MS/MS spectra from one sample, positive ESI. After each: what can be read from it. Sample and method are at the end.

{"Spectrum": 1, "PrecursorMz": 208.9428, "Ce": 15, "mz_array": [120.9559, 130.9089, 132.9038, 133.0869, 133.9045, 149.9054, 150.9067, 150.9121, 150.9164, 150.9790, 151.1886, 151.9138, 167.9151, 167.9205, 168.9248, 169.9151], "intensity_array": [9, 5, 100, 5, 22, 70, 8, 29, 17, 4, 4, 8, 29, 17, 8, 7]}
Likely inorganic or metal-containing ion. Observed at 14.3 min.

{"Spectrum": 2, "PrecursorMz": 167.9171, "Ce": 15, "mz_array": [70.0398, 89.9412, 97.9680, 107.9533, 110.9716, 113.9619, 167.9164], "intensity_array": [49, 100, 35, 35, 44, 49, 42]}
Likely inorganic or metal-containing ion. This scan alone may not settle the call. Observed at 14.4 min.

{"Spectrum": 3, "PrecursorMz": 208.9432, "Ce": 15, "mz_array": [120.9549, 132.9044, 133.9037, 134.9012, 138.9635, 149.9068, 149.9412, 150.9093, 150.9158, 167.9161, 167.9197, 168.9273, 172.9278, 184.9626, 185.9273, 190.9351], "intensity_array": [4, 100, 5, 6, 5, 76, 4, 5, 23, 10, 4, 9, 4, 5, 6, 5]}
Likely inorganic or metal-containing ion. Observed at 14.5 min.

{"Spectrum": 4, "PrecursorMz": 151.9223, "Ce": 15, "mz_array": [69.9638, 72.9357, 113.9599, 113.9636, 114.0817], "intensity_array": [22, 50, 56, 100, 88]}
Likely inorganic or metal-containing ion. This scan alone may not settle the call. Observed at 14.5 min.

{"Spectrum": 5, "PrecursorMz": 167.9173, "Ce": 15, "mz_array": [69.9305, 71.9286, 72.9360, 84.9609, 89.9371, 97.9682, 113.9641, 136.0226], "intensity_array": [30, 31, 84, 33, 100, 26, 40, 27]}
Likely inorganic or metal-containing ion. Observed at 14.6 min.

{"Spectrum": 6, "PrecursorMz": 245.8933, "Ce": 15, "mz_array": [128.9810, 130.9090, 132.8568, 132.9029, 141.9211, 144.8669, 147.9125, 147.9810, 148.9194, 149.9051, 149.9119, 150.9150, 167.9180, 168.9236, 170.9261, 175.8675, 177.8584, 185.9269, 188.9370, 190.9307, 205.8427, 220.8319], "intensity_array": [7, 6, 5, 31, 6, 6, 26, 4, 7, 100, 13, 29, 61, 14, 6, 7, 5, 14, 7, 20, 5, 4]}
Likely inorganic or metal-containing ion. Observed at 14.6 min.

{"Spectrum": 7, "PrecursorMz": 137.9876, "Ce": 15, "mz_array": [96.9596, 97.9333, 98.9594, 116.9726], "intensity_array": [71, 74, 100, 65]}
Likely inorganic or metal-containing ion. This scan alone may not settle the call. Observed at 14.7 min.

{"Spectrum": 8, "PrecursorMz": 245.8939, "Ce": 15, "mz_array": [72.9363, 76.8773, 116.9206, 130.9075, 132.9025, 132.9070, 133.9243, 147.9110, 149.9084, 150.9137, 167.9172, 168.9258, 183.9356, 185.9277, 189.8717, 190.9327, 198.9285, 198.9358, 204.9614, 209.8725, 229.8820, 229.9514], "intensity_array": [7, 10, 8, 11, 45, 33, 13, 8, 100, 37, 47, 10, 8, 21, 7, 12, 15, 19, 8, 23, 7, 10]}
Likely inorganic or metal-containing ion. Observed at 14.7 min.

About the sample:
MS platform: Waters SYNAPT G2-S
